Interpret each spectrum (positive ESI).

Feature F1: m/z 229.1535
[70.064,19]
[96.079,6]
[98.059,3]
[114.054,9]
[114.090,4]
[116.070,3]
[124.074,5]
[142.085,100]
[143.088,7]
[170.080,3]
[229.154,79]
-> [M]+ of C11H21N2O3; best candidate, uncertain: Tmap, CC(C(=O)N1CCCC1C(=O)[O-])[N+](C)(C)C. (p = 0.69). RT 0.3 min.
Candidates, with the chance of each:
- Tmap, CC(C(=O)N1CCCC1C(=O)[O-])[N+](C)(C)C as [M]+ (69%)
- C[N+](C)(C)CCC(=O)N1CCCC1C(=O)O as [M]+ (in silico) (3%)
- none of these (28%)
Peaks:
- 229.154 C11H21N2O3+ (precursor)
- 142.085 C7H12NO2+
- 124.074 C7H10NO+
- 114.054 C5H8NO2+
- 96.079 C6H10N+
- 70.064 C4H8N+

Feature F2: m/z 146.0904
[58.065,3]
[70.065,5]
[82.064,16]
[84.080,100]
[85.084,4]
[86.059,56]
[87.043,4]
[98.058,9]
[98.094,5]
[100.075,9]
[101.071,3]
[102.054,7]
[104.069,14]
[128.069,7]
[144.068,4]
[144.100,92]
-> Fragments with one fitting formula: 104.069 C4H10NO2+, 102.054 C4H8NO2+, 100.075 C5H10NO+, 86.059 C4H8NO+. Formula: undetermined. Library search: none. RT 0.3 min.

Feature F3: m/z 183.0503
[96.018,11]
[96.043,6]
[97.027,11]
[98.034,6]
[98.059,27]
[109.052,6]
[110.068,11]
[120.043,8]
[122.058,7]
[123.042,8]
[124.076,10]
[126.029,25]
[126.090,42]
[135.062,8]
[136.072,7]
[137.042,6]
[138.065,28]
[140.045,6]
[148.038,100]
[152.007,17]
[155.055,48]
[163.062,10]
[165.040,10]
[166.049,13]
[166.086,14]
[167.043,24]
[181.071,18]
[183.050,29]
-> C6H7N4O3+; most likely C6H6N4O3 as [M+H]+. No structure assigned. RT 0.4 min.

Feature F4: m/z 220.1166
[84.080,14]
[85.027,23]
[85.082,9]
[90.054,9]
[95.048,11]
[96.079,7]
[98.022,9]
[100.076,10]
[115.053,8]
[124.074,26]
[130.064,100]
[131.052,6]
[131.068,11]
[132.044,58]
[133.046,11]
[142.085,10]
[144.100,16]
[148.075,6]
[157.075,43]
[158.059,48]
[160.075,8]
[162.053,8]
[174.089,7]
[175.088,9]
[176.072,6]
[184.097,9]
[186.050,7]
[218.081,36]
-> [M+H]+ of C9H17NO5; probably pantothenic acid, CC(C)(CO)C(O)C(=O)NCCC(=O)O or a near isomer. (p = 0.72). RT 0.4 min.
Candidates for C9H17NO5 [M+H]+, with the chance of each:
- pantothenic acid, CC(C)(CO)C(O)C(=O)NCCC(=O)O (45%)
- none of these (55%)
Peaks:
- 148.075 C9H10NO+
- 144.100 C7H14NO2+
- 142.085 C7H12NO2+
- 132.044 C8H6NO+
- 130.064 C9H8N+
- 124.074 C7H10NO+
- 98.022 C4H4NO2+
- 96.079 C6H10N+
- 95.048 C6H7O+
- 90.054 C3H8NO2+
- 85.027 C4H5O2+
- 84.080 C5H10N+

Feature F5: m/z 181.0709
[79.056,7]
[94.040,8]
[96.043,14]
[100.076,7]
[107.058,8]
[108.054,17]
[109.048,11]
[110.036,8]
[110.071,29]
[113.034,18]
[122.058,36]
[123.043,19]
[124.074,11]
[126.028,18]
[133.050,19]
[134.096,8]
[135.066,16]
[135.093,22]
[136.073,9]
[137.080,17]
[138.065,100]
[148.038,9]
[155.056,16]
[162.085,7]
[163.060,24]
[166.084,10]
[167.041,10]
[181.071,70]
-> [M+H]+ of C7H8N4O2; best candidate, uncertain: Theobromine, Cn1cnc2c1c(=O)[nH]c(=O)n2C. Likely class: Imidazopyrimidines. (p = 0.56). RT 0.4 min.
Candidates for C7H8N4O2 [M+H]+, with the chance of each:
- Theobromine, Cn1cnc2c1c(=O)[nH]c(=O)n2C (56%)
- none of these (44%)
Peaks:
- 181.071 C7H9N4O2+ (precursor)
- 163.060 C7H7N4O+
- 138.065 C6H8N3O+
- 137.080 C6H9N4+
- 135.066 C6H7N4+
- 133.050 C6H5N4+
- 126.028 C4H4N3O2+
- 124.074 C5H8N4+•
- 122.058 C5H6N4+•
- 113.034 C4H5N2O2+
- 110.071 C5H8N3+
- 108.054 C5H6N3+
- 96.043 C5H6NO+

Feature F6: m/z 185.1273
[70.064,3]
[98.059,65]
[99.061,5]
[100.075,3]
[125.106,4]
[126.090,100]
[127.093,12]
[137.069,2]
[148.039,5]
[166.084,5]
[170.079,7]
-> [M+H]+ of C9H16N2O2, probably N-[3-(2-oxopyrrolidin-1-yl)propyl]acetamide, CC(=O)NCCCN1CCCC1=O. Likely class: Pyrrolidines. (p = 0.76). RT 0.5 min.
Candidates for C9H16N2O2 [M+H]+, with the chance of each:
- N-[3-(2-oxopyrrolidin-1-yl)propyl]acetamide, CC(=O)NCCCN1CCCC1=O (76%)
- none of these (24%)
Peaks:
- 126.090 C7H12NO+
- 125.106 C7H13N2+
- 98.059 C5H8NO+

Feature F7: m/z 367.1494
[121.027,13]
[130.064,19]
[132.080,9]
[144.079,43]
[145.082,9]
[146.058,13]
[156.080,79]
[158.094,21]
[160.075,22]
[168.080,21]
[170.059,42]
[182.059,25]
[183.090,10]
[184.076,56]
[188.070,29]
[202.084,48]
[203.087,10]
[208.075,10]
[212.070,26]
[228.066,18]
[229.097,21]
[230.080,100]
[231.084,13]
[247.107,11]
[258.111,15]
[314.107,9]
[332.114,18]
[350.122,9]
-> Possibly a dimer of the ion at 184.076. Fragments with one fitting formula: 158.094 C11H12N+, 156.080 C11H10N+, 144.079 C10H10N+, 132.080 C9H10N+, 130.064 C9H8N+. Commonly read as 130.064 (indole methylene), though other structures fit. Formula: undetermined. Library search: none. RT 0.5 min.

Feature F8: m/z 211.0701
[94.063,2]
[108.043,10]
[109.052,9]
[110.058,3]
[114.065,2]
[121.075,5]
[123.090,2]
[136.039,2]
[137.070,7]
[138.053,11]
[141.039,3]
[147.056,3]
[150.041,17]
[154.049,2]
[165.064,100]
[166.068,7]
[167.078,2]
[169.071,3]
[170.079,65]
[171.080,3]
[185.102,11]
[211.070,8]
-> C9H11N2O4+; most likely C9H10N2O4 as [M+H]+. No structure assigned. Likely class: Carboxylic acids and derivatives. (p = 0.81). RT 0.5 min.
Candidates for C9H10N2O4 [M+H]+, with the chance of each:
- 2-[(1-methyl-6-oxopyridine-3-carbonyl)amino]acetic acid, Cn1cc(C(=O)NCC(=O)O)ccc1=O (24%)
- none of these (76%)
Peaks:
- 211.070 C9H11N2O4+ (precursor)
- 165.064 C8H9N2O2+
- 150.041 C7H6N2O2+•
- 138.053 C7H8NO2+
- 137.070 C7H9N2O+
- 121.075 C7H9N2+
- 108.043 C6H6NO+

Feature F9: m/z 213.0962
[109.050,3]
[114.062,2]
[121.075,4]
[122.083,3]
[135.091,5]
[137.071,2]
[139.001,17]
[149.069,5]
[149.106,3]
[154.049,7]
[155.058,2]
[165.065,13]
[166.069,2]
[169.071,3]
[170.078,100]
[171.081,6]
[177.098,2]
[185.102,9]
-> Tentative composition C8H13N4O3+. (p = 0.66). RT 0.5 min.
Candidates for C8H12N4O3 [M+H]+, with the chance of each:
- CN(C=O)c1c(N)n(C)c(=O)n(C)c1=O (51%)
- none of these (49%)
Peaks:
- 185.102 C7H13N4O2+
- 170.078 C6H10N4O2+•
- 154.049 C7H8NO3+
- 121.075 C7H9N2+

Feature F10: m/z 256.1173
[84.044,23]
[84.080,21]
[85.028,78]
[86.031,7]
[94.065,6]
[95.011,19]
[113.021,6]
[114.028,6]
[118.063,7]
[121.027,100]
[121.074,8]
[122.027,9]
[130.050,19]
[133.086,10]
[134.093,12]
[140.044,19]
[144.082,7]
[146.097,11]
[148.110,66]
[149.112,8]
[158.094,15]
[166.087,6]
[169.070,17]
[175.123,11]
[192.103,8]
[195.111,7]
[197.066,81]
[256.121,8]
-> [M+H]+ of C12H17NO5; best candidate, uncertain: 2-furoylcarnitine, C[N+](C)(C)CC(CC(=O)[O-])OC(=O)c1ccco1. (p = 0.52). RT 0.6 min.
Candidates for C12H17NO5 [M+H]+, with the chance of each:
- 2-furoylcarnitine, C[N+](C)(C)CC(CC(=O)[O-])OC(=O)c1ccco1 (52%)
- none of these (48%)
Peaks:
- 197.066 C9H11NO4+•
- 158.094 C11H12N+
- 148.110 C10H14N+
- 121.027 C7H5O2+
- 118.063 C8H8N+
- 94.065 C6H8N+
- 85.028 C4H5O2+
- 84.080 C5H10N+
- 84.044 C4H6NO+

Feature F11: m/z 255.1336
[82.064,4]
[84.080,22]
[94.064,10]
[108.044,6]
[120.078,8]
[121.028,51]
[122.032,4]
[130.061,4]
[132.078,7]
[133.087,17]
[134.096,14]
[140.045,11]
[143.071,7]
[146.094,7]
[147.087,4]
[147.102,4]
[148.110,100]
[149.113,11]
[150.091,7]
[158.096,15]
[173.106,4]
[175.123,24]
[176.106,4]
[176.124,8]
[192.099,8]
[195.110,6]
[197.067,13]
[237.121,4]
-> C12H19N2O4+; most likely C12H18N2O4 as [M+H]+. No structure assigned. (p = 0.86). RT 0.7 min.
Candidates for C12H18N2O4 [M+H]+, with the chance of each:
- pyrraline, NC(CCCCn1c(C=O)ccc1CO)C(=O)O (30%)
- none of these (70%)
Peaks:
- 197.067 C9H11NO4+•
- 195.110 C10H15N2O2+
- 192.099 C11H14NO2+
- 173.106 C11H13N2+
- 148.110 C10H14N+
- 146.094 C10H12N+
- 140.045 C7H8O3+•
- 133.087 C9H11N+•
- 121.028 C7H5O2+
- 94.064 C6H8N+
- 84.080 C5H10N+

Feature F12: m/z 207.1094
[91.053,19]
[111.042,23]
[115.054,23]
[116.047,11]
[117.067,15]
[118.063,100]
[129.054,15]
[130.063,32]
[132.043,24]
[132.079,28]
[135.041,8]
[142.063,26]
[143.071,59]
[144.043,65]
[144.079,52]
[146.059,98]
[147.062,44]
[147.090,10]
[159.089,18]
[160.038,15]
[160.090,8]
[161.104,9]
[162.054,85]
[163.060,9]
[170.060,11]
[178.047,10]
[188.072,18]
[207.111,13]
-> C11H15N2O2+; most likely C11H14N2O2 as [M+H]+. No structure assigned. (p = 0.83). RT 0.8 min.
Peaks:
- 207.111 C11H15N2O2+ (precursor)
- 162.054 C9H8NO2+
- 159.089 C10H11N2+
- 147.090 C9H11N2+
- 146.059 C9H8NO+
- 144.079 C10H10N+
- 144.043 C9H6NO+
- 143.071 C10H9N+•
- 142.063 C10H8N+
- 132.079 C9H10N+
- 132.043 C8H6NO+
- 130.063 C9H8N+
- 118.063 C8H8N+
- 91.053 C7H7+

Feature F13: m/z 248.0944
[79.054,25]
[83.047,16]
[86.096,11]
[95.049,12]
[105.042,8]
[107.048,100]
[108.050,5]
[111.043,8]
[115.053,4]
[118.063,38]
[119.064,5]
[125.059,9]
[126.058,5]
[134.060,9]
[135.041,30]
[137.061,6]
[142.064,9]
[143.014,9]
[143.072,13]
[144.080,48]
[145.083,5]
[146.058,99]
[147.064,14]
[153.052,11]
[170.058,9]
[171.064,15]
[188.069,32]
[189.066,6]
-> Tentative composition C10H18NO4S+. This scan alone may not settle the call. (p = 0.75). RT 0.8 min.
Peaks:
- 171.064 C8H11O4+
- 153.052 C8H9O3+
- 143.014 C6H7O2S+
- 137.061 C5H13O2S+
- 125.059 C7H9O2+
- 115.053 C9H7+
- 111.043 C6H7O2+
- 107.048 C7H7O+
- 95.049 C6H7O+
- 83.047 C5H7O+
- 79.054 C6H7+

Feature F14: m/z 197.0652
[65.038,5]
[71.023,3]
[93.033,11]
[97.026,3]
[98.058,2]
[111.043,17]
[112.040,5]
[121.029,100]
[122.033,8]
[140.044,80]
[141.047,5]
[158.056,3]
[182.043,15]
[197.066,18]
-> [M+H]+ of C7H8N4O3; best candidate, uncertain: 1,7-dimethyluric acid, Cn1c(=O)[nH]c2[nH]c(=O)n(C)c2c1=O. Likely class: Imidazopyrimidines. (p = 0.62). RT 0.8 min.
Candidates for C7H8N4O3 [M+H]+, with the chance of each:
- 1,7-dimethyluric acid, Cn1c(=O)[nH]c2[nH]c(=O)n(C)c2c1=O (62%)
- 1,3-dimethyluric acid, Cn1c(=O)c2[nH]c(=O)[nH]c2n(C)c1=O (4%)
- none of these (34%)
Peaks:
- 197.066 C7H9N4O3+ (precursor)
- 182.043 C6H6N4O3+•
- 140.044 C5H6N3O2+
- 65.038 C5H5+

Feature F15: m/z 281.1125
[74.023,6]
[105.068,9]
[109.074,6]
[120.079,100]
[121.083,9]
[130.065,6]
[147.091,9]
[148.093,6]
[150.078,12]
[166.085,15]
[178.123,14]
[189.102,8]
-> [M+H]+ of C13H16N2O5; best candidate, uncertain: beta-aspartyl-phenylalanine, NC(CC(=O)NC(Cc1ccccc1)C(=O)O)C(=O)O. (p = 0.51). RT 1.0 min.
Candidates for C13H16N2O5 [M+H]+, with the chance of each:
- beta-aspartyl-phenylalanine, NC(CC(=O)NC(Cc1ccccc1)C(=O)O)C(=O)O (51%)
- Asp-Phe, NC(CC(=O)O)C(=O)NC(Cc1ccccc1)C(=O)O (6%)
- none of these (43%)
Peaks:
- 166.085 C9H12NO2+
- 120.079 C8H10N+
- 109.074 C6H9N2+
- 105.068 C8H9+
- 74.023 C2H4NO2+

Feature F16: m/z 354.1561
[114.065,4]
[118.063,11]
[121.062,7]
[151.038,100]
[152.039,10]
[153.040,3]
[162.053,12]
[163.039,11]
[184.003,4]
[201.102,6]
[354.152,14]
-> Tentative composition C17H24NO7+. This scan alone may not settle the call. (p = 0.75). RT 2.0 min.
Peaks:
- 354.152 C17H24NO7+ (precursor)
- 162.053 C9H8NO2+
- 151.038 C8H7O3+
- 118.063 C8H8N+

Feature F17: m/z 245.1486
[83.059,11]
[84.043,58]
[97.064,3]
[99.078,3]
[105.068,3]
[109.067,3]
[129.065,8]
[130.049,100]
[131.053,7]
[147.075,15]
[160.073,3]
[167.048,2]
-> [M+H]+ of C11H20N2O4, probably hexanoylglutamine, CCCCCC(=O)NC(CCC(N)=O)C(=O)O. Likely class: Carboxylic acids and derivatives. (p = 0.77). RT 2.5 min.
Candidates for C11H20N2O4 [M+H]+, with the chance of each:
- hexanoylglutamine, CCCCCC(=O)NC(CCC(N)=O)C(=O)O (77%)
- none of these (23%)
Peaks:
- 147.075 C5H11N2O3+
- 130.049 C5H8NO3+
- 129.065 C5H9N2O2+
- 84.043 C4H6NO+
- 83.059 C4H7N2+

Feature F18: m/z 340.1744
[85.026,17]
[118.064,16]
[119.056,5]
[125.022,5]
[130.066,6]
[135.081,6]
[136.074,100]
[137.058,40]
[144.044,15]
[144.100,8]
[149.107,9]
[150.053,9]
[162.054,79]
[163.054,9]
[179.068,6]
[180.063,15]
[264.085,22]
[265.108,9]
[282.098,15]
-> C17H26NO6+; most likely C17H25NO6 as [M+H]+. No structure assigned. (p = 0.87). RT 2.5 min.
Candidates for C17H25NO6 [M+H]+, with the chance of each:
- COc1cc(CCC(=O)OC(CC(=O)[O-])C[N+](C)(C)C)ccc1O (in silico) (13%)
- none of these (87%)
Peaks:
- 180.063 C9H10NO3+
- 179.068 C10H11O3+
- 162.054 C9H8NO2+
- 150.053 C8H8NO2+
- 144.100 C7H14NO2+
- 144.044 C9H6NO+
- 137.058 C8H9O2+
- 136.074 C8H10NO+
- 125.022 C6H5O3+
- 118.064 C8H8N+

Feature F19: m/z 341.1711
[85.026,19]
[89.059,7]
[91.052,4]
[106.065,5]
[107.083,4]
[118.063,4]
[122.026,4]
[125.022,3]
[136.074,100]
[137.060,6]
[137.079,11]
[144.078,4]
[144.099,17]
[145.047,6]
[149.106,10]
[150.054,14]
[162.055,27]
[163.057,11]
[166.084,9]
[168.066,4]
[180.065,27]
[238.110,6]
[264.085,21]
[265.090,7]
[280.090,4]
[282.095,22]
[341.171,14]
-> Precursor loses C3H9N to 282.095. Fragments with one fitting formula: 149.106 C9H13N2+, 106.065 C7H8N+, 89.059 C4H9O2+. Formula: undetermined. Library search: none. RT 2.6 min.

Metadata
Sample origin: Homo sapiens
Instrument: maXis
Treatment: flash freeze
Material: urine
Project: Urine Storage Study 5.16.22
Keywords: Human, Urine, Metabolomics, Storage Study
